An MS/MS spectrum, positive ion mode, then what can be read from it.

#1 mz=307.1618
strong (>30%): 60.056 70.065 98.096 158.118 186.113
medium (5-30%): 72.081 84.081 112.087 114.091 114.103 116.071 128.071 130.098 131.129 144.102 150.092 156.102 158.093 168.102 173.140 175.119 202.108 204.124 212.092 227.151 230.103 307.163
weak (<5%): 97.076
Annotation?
Tentative composition C11H23N4O6+. Confidence 0.83. RT 0.8 min.
Peak formulas, by exact mass: 307.163 = C11H23N4O6+ precursor | 230.103 = C10H16NO5+ (CH7N3O lost) | 227.151 = C10H19N4O2+ (CH4O4 lost) | 212.092 = C10H14NO4+ (CH9N3O2 lost) | 204.124 = C9H18NO4+ | 202.108 = C9H16NO4+ | 186.113 = C9H16NO3+ | 175.119 = C6H15N4O2+ | 173.140 = C7H17N4O+ | 168.102 = C9H14NO2+ | 158.118 = C8H16NO2+ | 158.093 = C6H12N3O2+ | 156.102 = C8H14NO2+ | 150.092 = C9H12NO+ | 144.102 = C7H14NO2+ | 131.129 = C5H15N4+ | 130.098 = C5H12N3O+ | 128.071 = C6H10NO2+ | 116.071 = C5H10NO2+ | 114.103 = C5H12N3+ | 114.091 = C6H12NO+ | 112.087 = C5H10N3+ | 98.096 = C6H12N+ | 97.076 = C5H9N2+ | 84.081 = C5H10N+ | 72.081 = C4H10N+ | 70.065 = C4H8N+
Chance of each structure for C11H22N4O6 [M+H]+: NC(N)=NCCCC(N)C(=O)OC(C=O)C(O)C(O)CO: 11% | NC(N)=NCCCC(NC1OC(CO)C(O)C1O)C(=O)O: 4% | other: 85%

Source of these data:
Organism: Burkholderia
Instrument: Orbitrap ID-X
Study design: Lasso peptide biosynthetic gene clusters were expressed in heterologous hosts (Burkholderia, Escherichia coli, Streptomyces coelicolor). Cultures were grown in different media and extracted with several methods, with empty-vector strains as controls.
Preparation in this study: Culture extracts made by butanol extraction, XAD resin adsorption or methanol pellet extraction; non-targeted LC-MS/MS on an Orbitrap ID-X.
Sample metadata: medium: 2S4G; method: Orbitrap ID-X LC-MS/MS; extract: methanol pellet extraction
Data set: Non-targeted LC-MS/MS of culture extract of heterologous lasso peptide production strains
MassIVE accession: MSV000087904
